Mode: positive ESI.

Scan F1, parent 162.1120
>25%: 59.0500, 60.0816, 61.0300, 85.0285, 103.0386, 162.1103 | <25%: 43.0188, 45.0563, 59.0754, 71.0106, 85.0600, 88.0363, 102.0905, 107.0612
-> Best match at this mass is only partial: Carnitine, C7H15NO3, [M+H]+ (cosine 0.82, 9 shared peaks). Tentative formulas, best first: C7H16NO3+ (50% of fragment height). Assuming C7H16NO3+: peaks explained: 103.0386 C4H7O3+, 102.0905 C5H12NO+, 85.0285 C4H5O2+, 60.0816 C3H10N+, 59.0500 C3H7O+. Precursor loses C3H9N to 103.0386, C2H4O2 to 102.0905. RT 1410 s.

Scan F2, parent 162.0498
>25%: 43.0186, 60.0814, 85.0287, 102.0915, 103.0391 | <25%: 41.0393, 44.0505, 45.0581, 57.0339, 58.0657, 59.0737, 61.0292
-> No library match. No confident formula. RT 1416 s.

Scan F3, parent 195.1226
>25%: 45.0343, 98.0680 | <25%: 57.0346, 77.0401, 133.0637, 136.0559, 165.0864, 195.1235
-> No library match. Tentative formulas, best first: C8H19O5+ (29% of fragment height). Small ions: 45.0343 C2H5O+. RT 1298 s.

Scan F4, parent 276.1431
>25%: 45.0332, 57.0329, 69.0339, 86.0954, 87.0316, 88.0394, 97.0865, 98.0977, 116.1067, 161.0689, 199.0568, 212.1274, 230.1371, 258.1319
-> Best ion formula, uncertain: C12H22NO6+. Class: Carboxylic acids and derivatives. (p = 0.84). RT 1567 s.
Assigned peaks: 45.0332 C2H5O+; 57.0329 C3H5O+; 69.0339 C4H5O+; 86.0954 C5H12N+; 88.0394 C3H6NO2+; 116.1067 C6H14NO+; 212.1274 C11H18NO3+ (loss of CH2O2 + H2O); 230.1371 C11H20NO4+ (loss of CH2O2); 258.1319 C12H20NO5+ (loss of H2O)

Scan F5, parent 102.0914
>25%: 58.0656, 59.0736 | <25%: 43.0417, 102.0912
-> [M]+ of C5H12NO; probably Glycine betaine aldehyde, C[N+](C)(C)CC=O or a near isomer. (p = 0.73). RT 1421 s.
Ranked candidates for C5H12NO [M]+: 0.21 Glycine betaine aldehyde, C[N+](C)(C)CC=O; 0.79 other
Assigned peaks: 58.0656 C3H8N+ (loss of C2H4O); 102.0912 C5H12NO+ precursor

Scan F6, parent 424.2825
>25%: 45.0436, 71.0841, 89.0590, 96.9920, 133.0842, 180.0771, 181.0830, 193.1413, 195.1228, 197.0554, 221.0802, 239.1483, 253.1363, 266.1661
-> Best ion formula, uncertain: C20H43NO6P+. A better scan would help confirm this. RT 1408 s.

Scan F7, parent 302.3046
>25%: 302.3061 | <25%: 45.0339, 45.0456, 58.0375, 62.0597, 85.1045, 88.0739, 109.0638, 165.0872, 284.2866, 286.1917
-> Best ion formula, uncertain: C18H40NO2+. RT 1165 s.

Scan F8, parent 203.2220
>25%: 112.1116, 129.1382 | <25%: 58.0656, 84.0806, 132.0905, 132.9630, 149.0929
-> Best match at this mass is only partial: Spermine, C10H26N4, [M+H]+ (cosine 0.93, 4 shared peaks). No confident formula. Small ions: 129.1382 C7H17N2+, 58.0656 C3H8N+. RT 1178 s.

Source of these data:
Source: Homo sapiens
Instrument: 6545 Q-TOF LC/MS
Dose: 2 uL injection
Project: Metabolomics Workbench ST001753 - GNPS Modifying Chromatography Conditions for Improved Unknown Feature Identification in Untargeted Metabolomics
